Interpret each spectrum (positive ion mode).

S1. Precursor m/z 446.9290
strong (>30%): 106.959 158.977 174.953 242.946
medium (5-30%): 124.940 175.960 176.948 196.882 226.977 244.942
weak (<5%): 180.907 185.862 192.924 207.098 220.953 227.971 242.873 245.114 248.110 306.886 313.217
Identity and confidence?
Likely inorganic or metal-containing ion. (p = 0.80). Retention 1.1 min.

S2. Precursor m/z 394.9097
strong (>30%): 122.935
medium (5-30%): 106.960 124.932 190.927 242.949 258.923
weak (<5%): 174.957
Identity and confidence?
Likely inorganic or metal-containing ion. (p = 0.80). Retention 1.2 min.

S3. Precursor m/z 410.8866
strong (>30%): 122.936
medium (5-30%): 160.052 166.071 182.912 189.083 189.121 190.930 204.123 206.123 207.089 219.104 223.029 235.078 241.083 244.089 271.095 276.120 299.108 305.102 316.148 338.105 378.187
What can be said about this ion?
Likely inorganic or metal-containing ion. A better scan would help confirm this. (p = 0.71). Retention 1.3 min.

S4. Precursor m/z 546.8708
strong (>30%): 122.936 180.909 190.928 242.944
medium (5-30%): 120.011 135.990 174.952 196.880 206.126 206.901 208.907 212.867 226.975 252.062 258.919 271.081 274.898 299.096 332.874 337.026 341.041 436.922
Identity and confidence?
Likely inorganic or metal-containing ion. A better scan would help confirm this. (p = 0.62). Retention 1.3 min.

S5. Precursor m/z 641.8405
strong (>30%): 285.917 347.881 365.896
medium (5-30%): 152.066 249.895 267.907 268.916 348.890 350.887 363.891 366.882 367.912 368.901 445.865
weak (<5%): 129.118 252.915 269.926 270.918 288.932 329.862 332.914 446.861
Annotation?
Likely inorganic or metal-containing ion. (p = 0.80). Retention 4.2 min.

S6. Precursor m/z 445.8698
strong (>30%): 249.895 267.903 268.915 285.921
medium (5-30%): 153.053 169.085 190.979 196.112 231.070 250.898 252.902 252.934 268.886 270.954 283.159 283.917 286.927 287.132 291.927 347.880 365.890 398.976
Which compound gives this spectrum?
Likely inorganic or metal-containing ion. (p = 0.80). Retention 4.2 min.

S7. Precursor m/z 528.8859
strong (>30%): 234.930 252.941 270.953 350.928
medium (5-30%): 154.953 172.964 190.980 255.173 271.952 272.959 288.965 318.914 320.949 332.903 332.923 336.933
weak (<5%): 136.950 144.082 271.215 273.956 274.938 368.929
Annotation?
Likely inorganic or metal-containing ion. (p = 0.80). Retention 4.7 min.

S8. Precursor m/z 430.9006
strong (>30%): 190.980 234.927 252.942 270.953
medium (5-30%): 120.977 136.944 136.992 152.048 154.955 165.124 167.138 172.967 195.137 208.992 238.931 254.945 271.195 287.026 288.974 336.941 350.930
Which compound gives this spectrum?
Likely inorganic or metal-containing ion. (p = 0.80). Retention 4.8 min.

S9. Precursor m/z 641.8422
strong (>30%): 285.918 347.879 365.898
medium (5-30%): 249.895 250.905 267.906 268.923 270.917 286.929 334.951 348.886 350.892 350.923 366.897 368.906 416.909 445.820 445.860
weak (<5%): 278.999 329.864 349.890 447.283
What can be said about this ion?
Likely inorganic or metal-containing ion. (p = 0.80). Retention 4.8 min.

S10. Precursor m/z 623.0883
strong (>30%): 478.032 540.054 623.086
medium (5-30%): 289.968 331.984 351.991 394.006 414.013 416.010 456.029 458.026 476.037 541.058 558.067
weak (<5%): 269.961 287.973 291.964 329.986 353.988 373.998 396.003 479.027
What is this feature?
Tentative formulas, best first: C18H29N2O18P2+, score 0.09. Retention 6.3 min.

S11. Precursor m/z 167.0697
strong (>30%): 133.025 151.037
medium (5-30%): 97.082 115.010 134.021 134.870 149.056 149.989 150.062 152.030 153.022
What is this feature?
Best ion formula, uncertain: C9H11O3+. A better scan would help confirm this. Much of the strong signal is not assigned to this ion. Retention 9.5 min.

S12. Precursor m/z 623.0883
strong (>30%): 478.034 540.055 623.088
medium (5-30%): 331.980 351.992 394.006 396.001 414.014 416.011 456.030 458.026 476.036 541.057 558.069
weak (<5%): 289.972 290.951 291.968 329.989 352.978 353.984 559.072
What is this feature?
Tentative formulas, best first: C18H29N2O18P2+, score 0.11. Retention 10.0 min.

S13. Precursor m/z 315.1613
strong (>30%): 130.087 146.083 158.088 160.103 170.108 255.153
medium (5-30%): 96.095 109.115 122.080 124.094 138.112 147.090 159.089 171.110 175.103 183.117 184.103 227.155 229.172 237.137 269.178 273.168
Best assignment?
Precursor loses C5H8O4 to 183.117. Low-mass fragments fit 122.080 C4H12NO3+. Retention 10.7 min.

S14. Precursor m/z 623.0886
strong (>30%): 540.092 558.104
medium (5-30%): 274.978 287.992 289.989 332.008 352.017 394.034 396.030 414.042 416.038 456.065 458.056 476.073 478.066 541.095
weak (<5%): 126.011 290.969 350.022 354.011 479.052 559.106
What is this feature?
Tentative formulas, best first: C18H29N2O18P2+, score 0.09. Retention 11.0 min.

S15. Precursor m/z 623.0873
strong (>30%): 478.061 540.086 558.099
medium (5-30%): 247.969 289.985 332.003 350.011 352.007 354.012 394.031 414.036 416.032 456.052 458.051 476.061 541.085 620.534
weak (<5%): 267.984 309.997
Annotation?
Tentative formulas, best first: C18H29N2O18P2+, score 0.09. Retention 12.1 min.

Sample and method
Source given for the study: Colostethus panamansis
Mass spectrometer: maXis
Study design: Bacterial isolates cultured from the skin of Panamanian rocket frogs were extracted and profiled by LC-MS/MS to map metabolites onto a 3D frog model. Isolates come from dorsal and ventral body regions of four frogs. Controls include an R2A medium blank and pure compounds.
Extract: ethyl acetate
Medium: R2A broth
Setting: dorsal skin
Dataset: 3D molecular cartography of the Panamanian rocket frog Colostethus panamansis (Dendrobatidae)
Keywords: Colostethus panamansis, 3D molecular cartography, skin-associated bacteria
